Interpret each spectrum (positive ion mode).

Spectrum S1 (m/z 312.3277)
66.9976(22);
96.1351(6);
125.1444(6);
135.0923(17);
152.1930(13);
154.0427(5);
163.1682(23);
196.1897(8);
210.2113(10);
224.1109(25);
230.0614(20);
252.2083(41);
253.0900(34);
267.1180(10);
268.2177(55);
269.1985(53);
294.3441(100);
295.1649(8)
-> Ion formula probably C20H42NO+. A better scan would help confirm this. Some main peaks are unassigned, so the spectrum may be mixed. RT 10.3 min.

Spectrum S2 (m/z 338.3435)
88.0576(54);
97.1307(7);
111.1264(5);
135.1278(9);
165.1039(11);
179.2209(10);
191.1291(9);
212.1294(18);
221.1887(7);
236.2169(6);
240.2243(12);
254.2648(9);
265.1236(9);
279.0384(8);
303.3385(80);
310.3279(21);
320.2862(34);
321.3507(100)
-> Ion formula probably C22H44NO+. A better scan would help confirm this. Some main peaks are unassigned, so the spectrum may be mixed. RT 10.3 min.

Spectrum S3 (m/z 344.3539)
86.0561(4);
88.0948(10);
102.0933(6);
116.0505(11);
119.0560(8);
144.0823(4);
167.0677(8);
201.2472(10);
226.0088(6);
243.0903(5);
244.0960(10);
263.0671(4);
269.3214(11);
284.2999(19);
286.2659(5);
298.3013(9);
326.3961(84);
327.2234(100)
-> Ion formula probably C21H46NO2+. Some main peaks are unassigned, so the spectrum may be mixed. RT 10.3 min.

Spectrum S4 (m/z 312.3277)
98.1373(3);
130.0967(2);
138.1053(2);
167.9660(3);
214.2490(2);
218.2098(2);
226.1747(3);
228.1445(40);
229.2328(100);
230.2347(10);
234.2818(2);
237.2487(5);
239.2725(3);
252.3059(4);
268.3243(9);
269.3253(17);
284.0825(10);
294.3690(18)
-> Ion formula probably C20H42NO+. A better scan would help confirm this. Some main peaks are unassigned, so the spectrum may be mixed. RT 10.4 min.

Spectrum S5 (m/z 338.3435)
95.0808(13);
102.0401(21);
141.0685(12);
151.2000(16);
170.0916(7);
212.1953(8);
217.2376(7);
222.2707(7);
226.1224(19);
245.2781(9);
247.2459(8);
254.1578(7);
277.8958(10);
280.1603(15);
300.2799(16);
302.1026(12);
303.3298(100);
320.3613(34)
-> Ion formula probably C22H44NO+. A better scan would help confirm this. Some main peaks are unassigned, so the spectrum may be mixed. RT 10.5 min.

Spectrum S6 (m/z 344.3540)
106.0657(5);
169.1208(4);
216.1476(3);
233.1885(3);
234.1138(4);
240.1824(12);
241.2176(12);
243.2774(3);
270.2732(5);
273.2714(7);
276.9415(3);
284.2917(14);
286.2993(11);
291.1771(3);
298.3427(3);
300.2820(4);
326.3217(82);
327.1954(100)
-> Ion formula probably C21H46NO2+. Some main peaks are unassigned, so the spectrum may be mixed. RT 10.5 min.

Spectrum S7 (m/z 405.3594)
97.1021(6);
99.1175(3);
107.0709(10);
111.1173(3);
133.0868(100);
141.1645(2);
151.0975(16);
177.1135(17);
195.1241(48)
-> Likely formula C23H48O5 ([M+H]+, ion C23H49O5+). Likely class: Organooxygen compounds. RT 10.5 min.
Possible structures for C23H48O5 [M+H]+ (probability): 2-[2-[2-(2-pentadecoxyethoxy)ethoxy]ethoxy]ethanol, CCCCCCCCCCCCCCCOCCOCCOCCOCCO: 0.30; none of these: 0.70
Peaks: 97.1021: C7H13+; 107.0709: C4H11O3+; 151.0975: C6H15O4+; 195.1241: C8H19O5+

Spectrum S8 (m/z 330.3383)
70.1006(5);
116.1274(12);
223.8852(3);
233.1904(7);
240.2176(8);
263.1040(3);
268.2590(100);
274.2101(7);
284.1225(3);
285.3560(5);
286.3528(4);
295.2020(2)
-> Ion formula C20H44NO2+; adduct and structure open. Some main peaks are unassigned, so the spectrum may be mixed. RT 10.5 min.

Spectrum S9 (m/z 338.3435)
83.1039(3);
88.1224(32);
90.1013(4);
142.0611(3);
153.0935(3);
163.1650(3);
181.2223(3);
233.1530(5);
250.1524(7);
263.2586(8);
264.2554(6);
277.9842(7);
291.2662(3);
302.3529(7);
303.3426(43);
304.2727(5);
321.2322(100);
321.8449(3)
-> Ion formula probably C22H44NO+. A better scan would help confirm this. Some main peaks are unassigned, so the spectrum may be mixed. RT 10.6 min.

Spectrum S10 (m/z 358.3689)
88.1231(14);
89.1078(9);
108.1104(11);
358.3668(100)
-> Ion formula probably C22H48NO2+. A better scan would help confirm this. RT 10.6 min.

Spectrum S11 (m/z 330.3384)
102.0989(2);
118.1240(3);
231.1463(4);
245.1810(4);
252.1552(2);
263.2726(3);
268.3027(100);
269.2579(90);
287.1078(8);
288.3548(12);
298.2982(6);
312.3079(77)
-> Ion formula probably C20H44NO2+. Some main peaks are unassigned, so the spectrum may be mixed. RT 10.7 min.

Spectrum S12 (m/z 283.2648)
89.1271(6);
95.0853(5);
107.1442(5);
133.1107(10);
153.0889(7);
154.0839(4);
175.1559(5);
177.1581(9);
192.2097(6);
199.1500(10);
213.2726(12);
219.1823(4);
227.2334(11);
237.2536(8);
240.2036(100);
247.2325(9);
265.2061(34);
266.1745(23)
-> Ion formula probably C18H35O2+. Some main peaks are unassigned, so the spectrum may be mixed. RT 10.7 min.

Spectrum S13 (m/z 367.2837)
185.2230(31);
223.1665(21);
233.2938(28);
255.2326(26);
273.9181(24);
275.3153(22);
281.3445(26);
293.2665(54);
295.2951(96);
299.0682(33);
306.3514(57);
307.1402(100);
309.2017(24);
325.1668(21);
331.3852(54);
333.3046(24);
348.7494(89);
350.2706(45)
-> Ion formula probably C20H40NaO4+. This ion alone may not settle the call. Some main peaks are unassigned, so the spectrum may be mixed. RT 10.7 min.

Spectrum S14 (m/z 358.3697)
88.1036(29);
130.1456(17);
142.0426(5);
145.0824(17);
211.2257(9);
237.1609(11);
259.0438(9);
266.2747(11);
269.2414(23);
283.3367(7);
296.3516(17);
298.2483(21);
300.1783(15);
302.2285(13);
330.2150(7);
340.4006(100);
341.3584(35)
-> Ion formula probably C22H48NO2+. RT 10.8 min.

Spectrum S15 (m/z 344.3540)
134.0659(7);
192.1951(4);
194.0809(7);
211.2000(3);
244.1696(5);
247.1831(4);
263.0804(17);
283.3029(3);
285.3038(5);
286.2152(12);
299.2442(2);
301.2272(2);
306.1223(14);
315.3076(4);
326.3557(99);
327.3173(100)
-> Ion formula C21H46NO2+; adduct and structure open. A better scan would help confirm this. Some main peaks are unassigned, so the spectrum may be mixed. RT 10.8 min.

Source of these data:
Sample origin: Homo sapiens
Instrument: LTQ Orbitrap Velos
Time: 48 h
Strain: HEK293T
Material: cells
Treatment: viral protein NSP8 plasmid
Title: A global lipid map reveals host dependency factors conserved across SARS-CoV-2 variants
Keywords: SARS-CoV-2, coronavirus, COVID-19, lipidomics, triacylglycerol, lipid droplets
